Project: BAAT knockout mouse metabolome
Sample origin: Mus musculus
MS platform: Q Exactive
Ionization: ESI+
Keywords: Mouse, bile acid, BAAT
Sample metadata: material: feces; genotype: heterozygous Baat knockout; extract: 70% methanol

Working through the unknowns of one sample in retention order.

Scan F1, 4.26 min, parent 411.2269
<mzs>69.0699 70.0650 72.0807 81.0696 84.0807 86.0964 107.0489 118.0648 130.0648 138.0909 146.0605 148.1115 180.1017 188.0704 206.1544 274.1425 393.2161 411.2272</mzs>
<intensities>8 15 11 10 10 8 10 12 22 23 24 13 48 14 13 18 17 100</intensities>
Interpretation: Ion C24H31N2O4+, likely [M+H]+ of C24H30N2O4; structure open. A better scan would help confirm this. Confidence 0.83.
Peak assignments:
- 411.2272 precursor
- 393.2161 C24H29N2O3+
- 274.1425 C16H20NO3+
- 206.1544 C13H20NO+
- 188.0704 C11H10NO2+
- 180.1017 C10H14NO2+
- 148.1115 C10H14N+
- 146.0605 C9H8NO+
- 138.0909 C8H12NO+
- 130.0648 C9H8N+
- 118.0648 C8H8N+
- 107.0489 C7H7O+
- 86.0964 C5H12N+
- 84.0807 C5H10N+
- 81.0696 C6H9+
- 72.0807 C4H10N+
- 70.0650 C4H8N+
- 69.0699 C5H9+

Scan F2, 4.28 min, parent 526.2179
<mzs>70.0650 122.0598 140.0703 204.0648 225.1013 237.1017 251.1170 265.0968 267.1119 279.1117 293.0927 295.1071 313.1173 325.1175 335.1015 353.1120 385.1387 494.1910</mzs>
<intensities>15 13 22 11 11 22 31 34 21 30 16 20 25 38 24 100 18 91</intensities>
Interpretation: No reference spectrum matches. Ranked ion formulas (unconfirmed): C27H32N3O8+, score 0.17. Neutral losses: CH4O to 494.1910. Small ions: 140.0703 C7H10NO2+, 122.0598 C7H8NO+, 70.0650 C4H8N+. Often a marker: 70.0650 (proline immonium); isomers are possible.

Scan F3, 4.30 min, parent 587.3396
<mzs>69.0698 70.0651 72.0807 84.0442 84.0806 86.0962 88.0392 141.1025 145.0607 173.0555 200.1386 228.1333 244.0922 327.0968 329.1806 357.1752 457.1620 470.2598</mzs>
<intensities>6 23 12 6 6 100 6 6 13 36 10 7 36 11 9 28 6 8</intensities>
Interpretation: Tentative composition C26H47N6O9+. Confidence 0.69.
Peak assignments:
- 470.2598 C21H36N5O7+
- 357.1752 C15H25N4O6+
- 244.0922 C9H14N3O5+
- 228.1333 C10H18N3O3+
- 200.1386 C9H18N3O2+
- 173.0555 C6H9N2O4+
- 145.0607 C5H9N2O3+
- 141.1025 C7H13N2O+
- 88.0392 C3H6NO2+
- 86.0962 C5H12N+
- 84.0806 C5H10N+
- 84.0442 C4H6NO+
- 72.0807 C4H10N+
- 70.0651 C4H8N+
- 69.0698 C5H9+
